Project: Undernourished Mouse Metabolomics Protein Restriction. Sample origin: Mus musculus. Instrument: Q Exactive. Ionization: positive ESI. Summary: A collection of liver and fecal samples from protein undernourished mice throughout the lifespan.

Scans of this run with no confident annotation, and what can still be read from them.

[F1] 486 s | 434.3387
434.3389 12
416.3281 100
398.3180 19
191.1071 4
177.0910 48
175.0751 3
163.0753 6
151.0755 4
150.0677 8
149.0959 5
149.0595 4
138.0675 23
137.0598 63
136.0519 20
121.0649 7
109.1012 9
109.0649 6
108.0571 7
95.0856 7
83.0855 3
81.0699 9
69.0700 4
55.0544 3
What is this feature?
Losses from the precursor: H2O to 416.3281, 2 H2O to 398.3180. Ranked ion formulas (unconfirmed): C23H49NO4P+ (score 0.58, explains 100%); C25H44N3O3+ (score 0.15, explains 94%). Top candidate: [M+H]+ of C23H48NO4P. If C23H49NO4P+: main product ions: 416.3281 C23H47NO3P+, 149.0959 C10H13O+, 121.0649 C8H9O+, 109.1012 C8H13+, 109.0649 C7H9O+, 95.0856 C7H11+, 81.0699 C6H9+, 69.0700 C5H9+.

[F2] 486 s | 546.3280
487.2703 23
341.3047 4
146.9817 10
104.1069 100 C5H14NO+
95.0855 4
86.0964 26 C5H12N+
71.0855 4 C5H11+
71.0730 4
57.0701 5 C4H9+
Best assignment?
Best ion formula, uncertain: C28H44N5O6+. This spectrum alone may not be enough to confirm it.

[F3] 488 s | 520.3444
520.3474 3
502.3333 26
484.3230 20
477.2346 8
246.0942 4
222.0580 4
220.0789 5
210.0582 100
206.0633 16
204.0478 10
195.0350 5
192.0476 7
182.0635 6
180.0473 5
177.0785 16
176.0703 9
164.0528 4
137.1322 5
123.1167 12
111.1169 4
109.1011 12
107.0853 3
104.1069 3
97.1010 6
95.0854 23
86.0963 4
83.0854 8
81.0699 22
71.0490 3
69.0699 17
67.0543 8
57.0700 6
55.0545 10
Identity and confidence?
Losses from the precursor: H2O to 502.3333, 2 H2O to 484.3230. Low-mass fragments fit 123.1167 C9H15+, 109.1011 C8H13+, 97.1010 C7H13+, 95.0854 C7H11+, 83.0854 C6H11+, 81.0699 C6H9+, 69.0699 C5H9+, 67.0543 C5H7+, 57.0700 C4H9+, 55.0545 C4H7+. Ranked ion formulas (unconfirmed): C30H50NO4S+ (score 0.49, explains 96%).

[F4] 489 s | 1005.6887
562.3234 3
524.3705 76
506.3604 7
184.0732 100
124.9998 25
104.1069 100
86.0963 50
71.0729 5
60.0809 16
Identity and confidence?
Low-mass fragments fit 104.1069 C5H14NO+, 86.0963 C5H12N+, 60.0809 C3H10N+. Possible markers: 104.1069 (choline).

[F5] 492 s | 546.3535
546.3521 34 C26H54NNaO7P+ precursor
487.2786 38 C23H45NaO7P+ (C3H9N lost)
341.3045 6 C21H41O3+
146.9817 13 C2H5NaO4P+
104.1069 100 C5H14NO+
86.0963 22 C5H12N+
71.0855 3
60.0809 4
57.0701 5 C4H9+
Best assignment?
Ion C26H54NNaO7P+, likely [M+Na]+ of C26H54NO7P; structure open. Likely class: Glycerophospholipids.

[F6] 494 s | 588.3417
588.3407 19 C28H56KNO7P+ precursor
529.2680 23 C25H47KO7P+ (C3H9N lost)
165.0911 6 C10H13O2+
104.1069 100 C5H14NO+
86.0964 21 C5H12N+
71.0730 4
60.0809 3
Annotation?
Probably LPC 20:1, C28H56NO7P, as [M+K]+. Another ion of the same compound would help confirm this.

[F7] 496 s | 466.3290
466.3284 52 C23H49NO6P+ precursor
448.3179 25 C23H47NO5P+ (H2O lost)
431.3512 7
392.2916 5 C20H43NO4P+ (C3H6O2 lost)
312.3255 36 C20H42NO+
294.3151 76 C20H40N+
155.0102 7 C3H8O5P+
151.0752 100 C9H11O2+
123.0803 6 C8H11O+
98.9841 6 H4O4P+
95.0854 7 C7H11+
84.0807 19 C5H10N+
83.0854 5 C6H11+
81.0698 4
70.0651 3
69.0698 7 C5H9+
67.0542 5 C5H7+
58.0653 5 C3H8N+
57.0701 6 C4H9+
56.0497 5 C3H6N+
55.0544 8 C4H7+
Annotation?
A weak lead: LPE O-18:1, C23H48NO6P, [M+H]+.

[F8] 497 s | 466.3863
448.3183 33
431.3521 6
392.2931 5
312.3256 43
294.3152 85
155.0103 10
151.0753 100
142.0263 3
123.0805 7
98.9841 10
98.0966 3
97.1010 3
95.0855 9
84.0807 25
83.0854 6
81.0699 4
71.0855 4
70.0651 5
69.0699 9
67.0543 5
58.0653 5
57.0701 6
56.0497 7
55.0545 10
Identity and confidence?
Low-mass fragments fit 123.0805 C8H11O+, 95.0855 C7H11+, 84.0807 C5H10N+, 83.0854 C6H11+, 69.0699 C5H9+, 67.0543 C5H7+, 58.0653 C3H8N+, 57.0701 C4H9+, 56.0497 C3H6N+, 55.0545 C4H7+. Possible markers: 84.0807 (lysine or pipecolate immonium).
